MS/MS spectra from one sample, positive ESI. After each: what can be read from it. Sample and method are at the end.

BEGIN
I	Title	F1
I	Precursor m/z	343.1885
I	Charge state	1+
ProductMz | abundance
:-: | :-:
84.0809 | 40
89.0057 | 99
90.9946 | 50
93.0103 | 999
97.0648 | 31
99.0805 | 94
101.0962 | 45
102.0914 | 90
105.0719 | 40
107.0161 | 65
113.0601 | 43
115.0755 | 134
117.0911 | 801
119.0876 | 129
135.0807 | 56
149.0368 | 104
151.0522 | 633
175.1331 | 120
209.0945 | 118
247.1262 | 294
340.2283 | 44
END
C15H32ClO6+; most likely C15H31ClO6 as [M+H]+. No structure assigned. Confidence 0.79. tR 6.4 min.
Chance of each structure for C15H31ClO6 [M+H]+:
  CC(CO)OCC(C)OCC(C)OCC(C)OCC(O)CCl (in silico), p=0.05
  CC(O)COC(C)COC(C)COC(C)COCC(O)CCl (in silico), p=0.05
  not listed, p=0.90
Peak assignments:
  m/z 209.0945 C9H18ClO3+
  m/z 175.1331 C9H19O3+
  m/z 151.0522 C6H12ClO2+
  m/z 149.0368 C6H10ClO2+
  m/z 135.0807 C9H11O+
  m/z 117.0911 C6H13O2+
  m/z 115.0755 C6H11O2+
  m/z 113.0601 C6H9O2+
  m/z 101.0962 C6H13O+
  m/z 99.0805 C6H11O+
  m/z 93.0103 C3H6ClO+
  m/z 90.9946 C3H4ClO+

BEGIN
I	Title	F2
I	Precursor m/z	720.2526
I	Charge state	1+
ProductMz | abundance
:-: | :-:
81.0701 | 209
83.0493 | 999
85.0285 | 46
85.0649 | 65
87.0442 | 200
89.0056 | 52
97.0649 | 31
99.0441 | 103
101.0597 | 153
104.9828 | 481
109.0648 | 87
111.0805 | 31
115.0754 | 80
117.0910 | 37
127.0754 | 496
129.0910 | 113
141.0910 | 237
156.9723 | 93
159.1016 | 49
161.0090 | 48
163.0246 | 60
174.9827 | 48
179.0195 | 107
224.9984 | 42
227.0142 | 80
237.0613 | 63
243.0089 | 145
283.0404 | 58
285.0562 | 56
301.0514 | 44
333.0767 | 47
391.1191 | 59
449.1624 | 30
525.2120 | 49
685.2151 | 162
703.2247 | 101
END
Losses from the precursor: NH3 to 703.2247, H2O + NH3 to 685.2151. Ranked ion formulas (unconfirmed): C38H39N3NaO10+ (score 0.83, explains 96%). The first would be C38H39N3O10 as [M+Na]+. If C38H39N3NaO10+: fragments: 703.2247 C38H36N2NaO10+, 525.2120 C29H33O9+, 391.1191 C23H19O6+, 333.0767 C20H13O5+, 285.0562 C7H13N2O10+, 283.0404 C7H11N2O10+, 243.0089 C4H7N2O10+, 237.0613 C8H13O8+, 227.0142 C4H7N2O9+, 224.9984 C4H5N2O9+, 179.0195 C5H7O7+, 163.0246 C5H7O6+, 161.0090 C5H5O6+, 159.1016 C8H15O3+, 141.0910 C8H13O2+, 129.0910 C7H13O2+, 127.0754 C7H11O2+, 115.0754 C6H11O2+, 109.0648 C7H9O+, 104.9828 C2HO5+, 101.0597 C5H9O2+, 99.0441 C5H7O2+, 87.0442 C4H7O2+, 85.0649 C5H9O+, 85.0285 C4H5O2+, 83.0493 C5H7O+, 81.0701 C6H9+. tR 6.4 min.

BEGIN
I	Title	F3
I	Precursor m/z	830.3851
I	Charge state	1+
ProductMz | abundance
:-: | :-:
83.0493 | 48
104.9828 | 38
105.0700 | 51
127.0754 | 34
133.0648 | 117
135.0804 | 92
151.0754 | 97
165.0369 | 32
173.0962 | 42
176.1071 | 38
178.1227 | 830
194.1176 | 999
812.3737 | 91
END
Small ions: 135.0804 C9H11O+, 105.0700 C8H9+. tR 6.5 min.

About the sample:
Source given for the study: environmental samples
Instrument: Q Exactive
Preparation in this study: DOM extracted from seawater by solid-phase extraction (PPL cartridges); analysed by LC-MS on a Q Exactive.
Sample metadata: extract: solid-phase extraction (PPL); method: Q Exactive LC-MS; material: coral reef seawater dissolved organic matter; setting: coral reef
Study: DOM - Curacao Coral Reef
